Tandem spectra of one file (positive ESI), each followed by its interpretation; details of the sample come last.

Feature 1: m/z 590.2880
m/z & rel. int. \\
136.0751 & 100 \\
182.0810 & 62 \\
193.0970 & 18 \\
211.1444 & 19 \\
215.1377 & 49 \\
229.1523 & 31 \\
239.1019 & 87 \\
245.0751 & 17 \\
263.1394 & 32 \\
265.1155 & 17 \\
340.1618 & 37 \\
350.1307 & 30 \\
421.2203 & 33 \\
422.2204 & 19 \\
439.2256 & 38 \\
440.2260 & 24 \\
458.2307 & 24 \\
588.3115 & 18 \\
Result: Fragments with one fitting formula: 136.0751 C8H10NO+. Commonly read as 136.0751 (tyrosine immonium), though other structures fit. No confident formula. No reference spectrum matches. RT 3.5 min.

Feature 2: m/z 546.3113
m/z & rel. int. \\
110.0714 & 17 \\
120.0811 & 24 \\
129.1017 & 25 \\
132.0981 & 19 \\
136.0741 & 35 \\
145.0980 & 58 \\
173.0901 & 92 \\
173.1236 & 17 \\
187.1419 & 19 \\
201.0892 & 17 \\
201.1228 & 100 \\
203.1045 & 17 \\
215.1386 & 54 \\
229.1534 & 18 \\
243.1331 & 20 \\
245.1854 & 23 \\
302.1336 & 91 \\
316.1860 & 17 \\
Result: Fragments with one fitting formula: 129.1017 C6H13N2O+. No confident formula. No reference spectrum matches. RT 3.5 min.

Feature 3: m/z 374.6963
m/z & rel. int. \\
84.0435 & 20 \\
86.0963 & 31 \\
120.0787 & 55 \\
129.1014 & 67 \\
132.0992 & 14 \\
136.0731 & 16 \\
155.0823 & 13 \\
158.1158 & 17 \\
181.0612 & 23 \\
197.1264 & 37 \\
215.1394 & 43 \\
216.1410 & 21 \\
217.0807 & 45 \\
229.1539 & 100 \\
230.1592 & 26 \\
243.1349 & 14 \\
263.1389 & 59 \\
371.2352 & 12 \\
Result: Fragments with one fitting formula: 129.1014 C6H13N2O+, 86.0963 C5H12N+, 84.0435 C4H6NO+. Commonly read as 86.0963 (leucine or isoleucine immonium), 84.0435 (glutamate or glutamine fragment), though other structures fit. No confident formula. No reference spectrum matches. RT 3.4 min.

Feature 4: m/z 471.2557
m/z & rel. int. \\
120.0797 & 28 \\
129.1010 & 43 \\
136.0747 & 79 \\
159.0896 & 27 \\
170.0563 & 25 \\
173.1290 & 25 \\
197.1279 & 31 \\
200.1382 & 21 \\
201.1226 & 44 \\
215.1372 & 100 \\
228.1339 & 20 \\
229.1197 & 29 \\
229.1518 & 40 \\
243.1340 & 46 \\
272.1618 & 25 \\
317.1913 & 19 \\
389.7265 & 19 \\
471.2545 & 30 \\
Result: Best ion formula, uncertain: C20H35N6O7+. The call may need more than this one scan. Confidence 0.59. RT 3.5 min.
Peak formulas, by exact mass: m/z 471.2545 C20H35N6O7+ precursor; m/z 317.1913 C12H25N6O4+; m/z 243.1340 C12H15N6+; m/z 229.1197 C13H15N3O+•; m/z 215.1372 C10H19N2O3+; m/z 201.1226 C9H17N2O3+; m/z 200.1382 C9H18N3O2+; m/z 197.1279 C10H17N2O2+; m/z 170.0563 C8H10O4+•; m/z 136.0747 C8H10NO+; m/z 129.1010 C6H13N2O+; m/z 120.0797 C8H10N+
Candidates for C20H34N6O7 [M+H]+, with the chance of each: CC(C)CC(NC(=O)C(CCC(N)=O)NC(=O)C1CCCN1C(=O)C(N)CC(N)=O)C(=O)O (in silico), p=0.06; CCC(C)C(NC(=O)C(CCC(N)=O)NC(=O)C1CCCN1C(=O)C(N)CC(N)=O)C(=O)O (in silico), p=0.04; none of these, p=0.90

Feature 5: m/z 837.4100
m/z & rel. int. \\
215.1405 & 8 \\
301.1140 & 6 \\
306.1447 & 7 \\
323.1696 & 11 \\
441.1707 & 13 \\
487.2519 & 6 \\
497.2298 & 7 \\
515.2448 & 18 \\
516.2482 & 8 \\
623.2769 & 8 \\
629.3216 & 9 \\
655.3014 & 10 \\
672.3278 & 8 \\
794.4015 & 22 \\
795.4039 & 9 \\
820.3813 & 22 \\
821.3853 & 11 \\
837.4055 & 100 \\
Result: Mass differences fit NH3 to 820.3813, HNCO to 794.4015. No confident formula. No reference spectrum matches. RT 3.4 min.

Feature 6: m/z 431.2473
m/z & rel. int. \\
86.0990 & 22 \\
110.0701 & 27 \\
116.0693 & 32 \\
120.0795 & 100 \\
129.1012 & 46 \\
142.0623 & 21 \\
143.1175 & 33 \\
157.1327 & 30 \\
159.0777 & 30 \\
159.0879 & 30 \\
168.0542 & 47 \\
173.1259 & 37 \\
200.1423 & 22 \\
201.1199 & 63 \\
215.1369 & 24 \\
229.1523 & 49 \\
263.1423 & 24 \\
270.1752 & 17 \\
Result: Fragments with one fitting formula: 168.0542 C10H6N3+, 157.1327 C8H17N2O+, 143.1175 C7H15N2O+, 129.1012 C6H13N2O+, 120.0795 C8H10N+, 116.0693 C5H10NO2+, 110.0701 C5H8N3+. Commonly read as 120.0795 (phenylalanine immonium), 110.0701 (histidine immonium), though other structures fit. No confident formula. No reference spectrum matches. RT 3.5 min.

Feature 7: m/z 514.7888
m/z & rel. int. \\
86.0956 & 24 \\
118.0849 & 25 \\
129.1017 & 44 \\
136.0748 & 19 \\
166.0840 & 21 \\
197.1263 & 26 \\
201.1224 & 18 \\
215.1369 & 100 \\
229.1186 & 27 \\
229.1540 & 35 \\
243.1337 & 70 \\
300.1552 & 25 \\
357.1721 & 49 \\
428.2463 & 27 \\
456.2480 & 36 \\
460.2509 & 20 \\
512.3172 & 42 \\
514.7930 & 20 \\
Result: Fragments with one fitting formula: 136.0748 C8H10NO+, 129.1017 C6H13N2O+, 118.0849 C5H12NO2+, 86.0956 C5H12N+. Commonly read as 136.0748 (tyrosine immonium), 86.0956 (leucine or isoleucine immonium), though other structures fit. No confident formula. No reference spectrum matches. RT 3.5 min.

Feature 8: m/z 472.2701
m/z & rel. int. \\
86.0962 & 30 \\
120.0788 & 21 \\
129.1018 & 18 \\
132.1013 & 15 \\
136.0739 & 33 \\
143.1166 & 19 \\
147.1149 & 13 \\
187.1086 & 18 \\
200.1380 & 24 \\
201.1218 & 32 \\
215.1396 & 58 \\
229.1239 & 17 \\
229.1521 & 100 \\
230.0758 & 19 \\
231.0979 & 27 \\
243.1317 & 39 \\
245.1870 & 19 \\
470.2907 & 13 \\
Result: Fragments with one fitting formula: 132.1013 C6H14NO2+, 129.1018 C6H13N2O+, 86.0962 C5H12N+. Commonly read as 86.0962 (leucine or isoleucine immonium), though other structures fit. No confident formula. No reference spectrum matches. RT 3.4 min.

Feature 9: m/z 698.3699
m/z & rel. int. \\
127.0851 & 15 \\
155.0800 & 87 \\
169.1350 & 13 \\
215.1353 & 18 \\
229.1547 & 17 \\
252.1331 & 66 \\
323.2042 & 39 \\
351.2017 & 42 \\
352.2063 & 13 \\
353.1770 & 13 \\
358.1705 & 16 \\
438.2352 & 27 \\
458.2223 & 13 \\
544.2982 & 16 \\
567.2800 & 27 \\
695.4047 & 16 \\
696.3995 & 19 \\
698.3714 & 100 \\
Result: Likely formula C31H51N7O11 ([M+H]+, ion C31H52N7O11+). Confidence 0.73. RT 3.4 min.
Peak formulas, by exact mass: m/z 698.3714 C31H52N7O11+ precursor; m/z 567.2800 C30H39N4O7+; m/z 544.2982 C29H42N3O7+; m/z 458.2223 C19H32N5O8+; m/z 358.1705 C14H24N5O6+; m/z 323.2042 C15H31O7+; m/z 252.1331 C12H18N3O3+; m/z 155.0800 C7H11N2O2+; m/z 127.0851 C6H11N2O+

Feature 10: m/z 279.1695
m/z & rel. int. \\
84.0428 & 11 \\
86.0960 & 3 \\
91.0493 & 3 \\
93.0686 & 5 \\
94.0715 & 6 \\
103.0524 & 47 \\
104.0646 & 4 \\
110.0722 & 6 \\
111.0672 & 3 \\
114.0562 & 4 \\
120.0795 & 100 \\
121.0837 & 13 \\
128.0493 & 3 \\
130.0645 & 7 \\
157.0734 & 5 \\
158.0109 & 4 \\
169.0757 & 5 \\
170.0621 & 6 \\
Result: Likely formula C15H22N2O3 ([M+H]+, ion C15H23N2O3+). This scan alone may not settle the call. Confidence 0.90. RT 3.4 min.
Peak formulas, by exact mass: m/z 130.0645 C9H8N+; m/z 120.0795 C8H10N+; m/z 93.0686 C7H9+

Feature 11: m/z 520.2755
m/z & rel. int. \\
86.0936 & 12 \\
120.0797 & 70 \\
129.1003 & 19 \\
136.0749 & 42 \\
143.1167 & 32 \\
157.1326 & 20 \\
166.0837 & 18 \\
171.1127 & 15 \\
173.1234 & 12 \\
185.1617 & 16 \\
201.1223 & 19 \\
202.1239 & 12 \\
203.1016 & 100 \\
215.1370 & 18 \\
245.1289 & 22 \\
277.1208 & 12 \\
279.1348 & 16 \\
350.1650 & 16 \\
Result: Best ion formula, uncertain: C25H38N5O7+. This scan alone may not settle the call. Confidence 0.74. RT 3.3 min.
Peak formulas, by exact mass: m/z 350.1650 C12H24N5O7+; m/z 279.1348 C17H17N3O+•; m/z 277.1208 C19H17O2+; m/z 215.1370 C10H19N2O3+; m/z 203.1016 C8H15N2O4+; m/z 201.1223 C9H17N2O3+; m/z 171.1127 C8H15N2O2+; m/z 166.0837 C7H10N4O+•; m/z 157.1326 C8H17N2O+; m/z 143.1167 C7H15N2O+; m/z 136.0749 C8H10NO+; m/z 120.0797 C8H10N+

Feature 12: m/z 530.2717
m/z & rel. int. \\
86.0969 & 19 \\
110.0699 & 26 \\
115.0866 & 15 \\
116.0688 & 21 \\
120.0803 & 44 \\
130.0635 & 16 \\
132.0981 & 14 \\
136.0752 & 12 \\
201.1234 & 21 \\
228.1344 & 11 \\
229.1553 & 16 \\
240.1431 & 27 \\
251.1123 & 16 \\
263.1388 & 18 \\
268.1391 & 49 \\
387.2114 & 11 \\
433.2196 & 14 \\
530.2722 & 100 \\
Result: Fragments with one fitting formula: 136.0752 C8H10NO+, 120.0803 C8H10N+, 110.0699 C5H8N3+. Commonly read as 136.0752 (tyrosine immonium), 120.0803 (phenylalanine immonium), 110.0699 (histidine immonium), though other structures fit. No confident formula. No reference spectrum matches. RT 3.4 min.

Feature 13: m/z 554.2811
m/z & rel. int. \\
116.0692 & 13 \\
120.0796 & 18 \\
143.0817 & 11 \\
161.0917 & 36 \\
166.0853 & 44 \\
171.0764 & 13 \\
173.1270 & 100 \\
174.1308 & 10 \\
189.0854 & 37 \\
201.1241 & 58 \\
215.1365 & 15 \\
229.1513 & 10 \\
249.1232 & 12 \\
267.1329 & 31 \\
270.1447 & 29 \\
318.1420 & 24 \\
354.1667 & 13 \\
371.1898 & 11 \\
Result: Likely formula C25H39N5O9 ([M+H]+, ion C25H40N5O9+). Confidence 0.86. RT 3.5 min.
Peak formulas, by exact mass: m/z 371.1898 C16H27N4O6+; m/z 318.1420 C16H20N3O4+; m/z 267.1329 C13H19N2O4+; m/z 201.1241 C12H15N3+•; m/z 189.0854 C7H13N2O4+; m/z 173.1270 C8H17N2O2+; m/z 166.0853 C9H12NO2+; m/z 161.0917 C6H13N2O3+; m/z 120.0796 C8H10N+; m/z 116.0692 C5H10NO2+
Candidates for C25H39N5O9 [M+H]+, with the chance of each: CC(C)CC(NC(=O)C(N)CO)C(=O)NC(CO)C(=O)NC(C(=O)NC(Cc1ccccc1)C(=O)O)C(C)O (in silico), p=0.07; CCC(C)C(NC(=O)C(N)CO)C(=O)NC(CO)C(=O)NC(C(=O)NC(Cc1ccccc1)C(=O)O)C(C)O (in silico), p=0.04; none of these, p=0.89

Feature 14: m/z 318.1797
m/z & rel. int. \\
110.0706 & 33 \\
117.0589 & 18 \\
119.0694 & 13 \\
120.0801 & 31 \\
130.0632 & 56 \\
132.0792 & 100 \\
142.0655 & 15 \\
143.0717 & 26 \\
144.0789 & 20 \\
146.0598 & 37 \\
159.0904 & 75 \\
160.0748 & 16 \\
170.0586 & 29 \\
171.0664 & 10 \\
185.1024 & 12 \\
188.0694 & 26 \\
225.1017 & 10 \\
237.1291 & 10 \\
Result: Likely formula C17H23N3O3 ([M+H]+, ion C17H24N3O3+). Likely class: Carboxylic acids and derivatives. Confidence 0.91. RT 3.5 min.
Peak formulas, by exact mass: m/z 225.1017 C14H13N2O+ (loss of C3H11NO2); m/z 188.0694 C11H10NO2+; m/z 171.0664 C11H9NO+•; m/z 170.0586 C11H8NO+; m/z 160.0748 C10H10NO+; m/z 159.0904 C10H11N2+; m/z 146.0598 C9H8NO+; m/z 143.0717 C10H9N+•; m/z 132.0792 C9H10N+; m/z 120.0801 C8H10N+; m/z 119.0694 C5H11O3+; m/z 110.0706 C5H8N3+
Candidates for C17H23N3O3 [M+H]+, with the chance of each: tryptophylisoleucine, CCC(C)C(NC(=O)C(N)Cc1c[nH]c2ccccc12)C(=O)O, p=0.14; CC(C)CC(NC(=O)C(N)Cc1c[nH]c2ccccc12)C(=O)O, p=0.12; none of these, p=0.74

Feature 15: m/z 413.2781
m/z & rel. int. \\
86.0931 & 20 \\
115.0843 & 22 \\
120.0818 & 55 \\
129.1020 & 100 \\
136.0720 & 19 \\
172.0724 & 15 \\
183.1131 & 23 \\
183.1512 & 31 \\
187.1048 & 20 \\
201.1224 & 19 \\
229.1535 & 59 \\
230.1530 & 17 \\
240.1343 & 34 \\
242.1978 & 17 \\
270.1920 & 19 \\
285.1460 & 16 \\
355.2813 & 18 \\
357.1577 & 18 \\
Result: Fragments with one fitting formula: 129.1020 C6H13N2O+. No confident formula. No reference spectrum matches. RT 3.4 min.

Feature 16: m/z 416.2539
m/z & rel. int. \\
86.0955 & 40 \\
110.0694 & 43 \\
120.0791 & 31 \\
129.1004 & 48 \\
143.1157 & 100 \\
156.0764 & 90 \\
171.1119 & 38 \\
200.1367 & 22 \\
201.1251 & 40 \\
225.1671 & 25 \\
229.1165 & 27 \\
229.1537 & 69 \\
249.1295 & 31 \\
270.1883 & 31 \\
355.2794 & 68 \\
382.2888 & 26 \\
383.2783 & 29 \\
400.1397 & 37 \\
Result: Fragments with one fitting formula: 171.1119 C8H15N2O2+, 86.0955 C5H12N+. Commonly read as 86.0955 (leucine or isoleucine immonium), though other structures fit. No confident formula. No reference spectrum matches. RT 3.4 min.

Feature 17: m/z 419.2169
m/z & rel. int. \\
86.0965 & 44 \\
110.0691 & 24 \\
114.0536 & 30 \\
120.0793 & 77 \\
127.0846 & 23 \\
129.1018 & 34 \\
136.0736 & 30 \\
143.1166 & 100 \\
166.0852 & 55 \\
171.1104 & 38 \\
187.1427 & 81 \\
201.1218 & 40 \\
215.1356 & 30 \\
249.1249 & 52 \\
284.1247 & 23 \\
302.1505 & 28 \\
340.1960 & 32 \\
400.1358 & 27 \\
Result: Fragments with one fitting formula: 129.1018 C6H13N2O+, 114.0536 C5H8NO2+, 86.0965 C5H12N+. Commonly read as 86.0965 (leucine or isoleucine immonium), though other structures fit. No confident formula. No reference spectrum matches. RT 3.3 min.

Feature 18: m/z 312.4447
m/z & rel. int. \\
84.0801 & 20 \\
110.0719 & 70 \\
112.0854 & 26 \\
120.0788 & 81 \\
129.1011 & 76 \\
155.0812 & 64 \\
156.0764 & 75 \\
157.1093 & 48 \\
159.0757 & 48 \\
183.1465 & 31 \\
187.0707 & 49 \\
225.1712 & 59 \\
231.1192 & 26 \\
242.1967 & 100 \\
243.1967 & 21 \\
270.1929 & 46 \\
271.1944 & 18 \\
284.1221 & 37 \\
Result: Fragments with one fitting formula: 84.0801 C5H10N+. Commonly read as 84.0801 (lysine or pipecolate immonium), though other structures fit. No confident formula. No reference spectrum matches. RT 3.5 min.

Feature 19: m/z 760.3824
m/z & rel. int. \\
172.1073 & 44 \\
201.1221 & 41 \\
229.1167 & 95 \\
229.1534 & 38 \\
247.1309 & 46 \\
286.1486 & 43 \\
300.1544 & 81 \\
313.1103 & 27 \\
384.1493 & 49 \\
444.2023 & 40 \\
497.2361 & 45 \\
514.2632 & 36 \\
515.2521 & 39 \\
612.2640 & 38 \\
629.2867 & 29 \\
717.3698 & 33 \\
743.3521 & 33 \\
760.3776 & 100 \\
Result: Mass differences fit NH3 to 743.3521. No confident formula. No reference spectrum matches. RT 3.3 min.

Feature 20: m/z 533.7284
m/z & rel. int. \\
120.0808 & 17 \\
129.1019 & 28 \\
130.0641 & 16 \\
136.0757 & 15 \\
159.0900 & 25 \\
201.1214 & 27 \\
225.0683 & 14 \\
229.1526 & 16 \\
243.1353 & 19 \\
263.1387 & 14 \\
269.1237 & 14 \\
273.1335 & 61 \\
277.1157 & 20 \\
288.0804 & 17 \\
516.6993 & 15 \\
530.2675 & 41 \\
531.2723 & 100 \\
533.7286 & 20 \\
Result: Mass differences fit NH3 to 516.6993. Fragments with one fitting formula: 130.0641 C9H8N+, 129.1019 C6H13N2O+. Commonly read as 130.0641 (indole methylene), though other structures fit. No confident formula. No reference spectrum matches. RT 3.4 min.

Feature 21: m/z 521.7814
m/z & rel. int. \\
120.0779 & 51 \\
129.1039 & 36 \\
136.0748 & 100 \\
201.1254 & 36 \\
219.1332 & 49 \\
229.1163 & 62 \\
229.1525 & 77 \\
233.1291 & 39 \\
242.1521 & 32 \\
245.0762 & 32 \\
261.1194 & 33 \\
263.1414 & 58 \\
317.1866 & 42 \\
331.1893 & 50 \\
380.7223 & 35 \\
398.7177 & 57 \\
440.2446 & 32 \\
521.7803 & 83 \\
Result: Fragments with one fitting formula: 136.0748 C8H10NO+. Commonly read as 136.0748 (tyrosine immonium), though other structures fit. No confident formula. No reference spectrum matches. RT 3.4 min.

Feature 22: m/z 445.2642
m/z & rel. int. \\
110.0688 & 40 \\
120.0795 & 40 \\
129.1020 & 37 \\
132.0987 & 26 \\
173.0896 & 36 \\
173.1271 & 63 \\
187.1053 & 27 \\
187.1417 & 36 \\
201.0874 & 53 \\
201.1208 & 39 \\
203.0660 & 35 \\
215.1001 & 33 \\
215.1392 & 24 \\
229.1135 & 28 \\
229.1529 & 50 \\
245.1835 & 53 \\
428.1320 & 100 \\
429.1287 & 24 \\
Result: Ion formula C20H37N4O7+; adduct and structure open. This scan alone may not settle the call. RT 3.4 min.

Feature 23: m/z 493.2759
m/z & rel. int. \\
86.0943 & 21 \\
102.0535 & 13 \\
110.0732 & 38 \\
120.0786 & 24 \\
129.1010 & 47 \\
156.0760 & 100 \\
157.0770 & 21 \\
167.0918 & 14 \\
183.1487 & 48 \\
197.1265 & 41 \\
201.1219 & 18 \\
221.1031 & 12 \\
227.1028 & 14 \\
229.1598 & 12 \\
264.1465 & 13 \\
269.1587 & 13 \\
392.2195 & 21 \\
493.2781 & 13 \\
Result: Fragments with one fitting formula: 167.0918 C7H11N4O+, 156.0760 C6H10N3O2+. No confident formula. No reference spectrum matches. RT 3.4 min.

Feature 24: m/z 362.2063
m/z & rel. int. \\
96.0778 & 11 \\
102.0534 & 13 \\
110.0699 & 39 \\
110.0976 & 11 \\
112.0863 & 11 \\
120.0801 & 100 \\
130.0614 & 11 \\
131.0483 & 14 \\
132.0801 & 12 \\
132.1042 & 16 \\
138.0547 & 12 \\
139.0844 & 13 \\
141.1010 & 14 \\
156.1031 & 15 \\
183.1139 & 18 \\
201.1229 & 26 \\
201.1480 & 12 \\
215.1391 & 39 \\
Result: Likely formula C19H27N3O4 ([M+H]+, ion C19H28N3O4+). Confidence 0.75. RT 3.4 min.
Peak formulas, by exact mass: m/z 201.1480 C11H21O3+; m/z 201.1229 C9H17N2O3+; m/z 141.1010 C7H13N2O+; m/z 138.0547 C7H8NO2+; m/z 132.0801 C9H10N+; m/z 131.0483 C9H7O+; m/z 120.0801 C8H10N+; m/z 112.0863 C5H10N3+; m/z 110.0699 C5H8N3+; m/z 102.0534 C4H8NO2+
Candidates for C19H27N3O4 [M+H]+, with the chance of each: Phe-Pro-Val, CC(C)C(NC(=O)C1CCCN1C(=O)C(N)Cc1ccccc1)C(=O)O, p=0.14; Val-Phe-Pro, CC(C)C(N)C(=O)NC(Cc1ccccc1)C(=O)N1CCCC1C(=O)O, p=0.08; Phe-Val-Pro, CC(C)C(NC(=O)C(N)Cc1ccccc1)C(=O)N1CCCC1C(=O)O, p=0.06; CCOC(=O)C(C)NC(=O)C1CCCN1C(=O)C(N)Cc1ccccc1 (in silico), p=0.03; none of these, p=0.69

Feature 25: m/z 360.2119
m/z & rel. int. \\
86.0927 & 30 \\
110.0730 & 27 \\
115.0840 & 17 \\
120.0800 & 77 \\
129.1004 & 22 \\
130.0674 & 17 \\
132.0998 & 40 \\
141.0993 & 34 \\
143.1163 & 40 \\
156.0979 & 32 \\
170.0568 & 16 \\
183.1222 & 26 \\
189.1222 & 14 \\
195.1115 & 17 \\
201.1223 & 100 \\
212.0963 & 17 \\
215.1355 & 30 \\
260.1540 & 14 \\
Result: Best ion formula, uncertain: C16H30N3O6+. This scan alone may not settle the call. RT 3.5 min.

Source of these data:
Source: Homo sapiens
Instrument: maXis
Study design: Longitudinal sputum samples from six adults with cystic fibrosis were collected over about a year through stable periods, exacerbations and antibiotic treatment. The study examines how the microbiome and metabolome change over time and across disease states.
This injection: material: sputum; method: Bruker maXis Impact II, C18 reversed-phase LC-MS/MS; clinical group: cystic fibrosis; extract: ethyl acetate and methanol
Dataset: Longitudinal CF Sputum Samples
Repository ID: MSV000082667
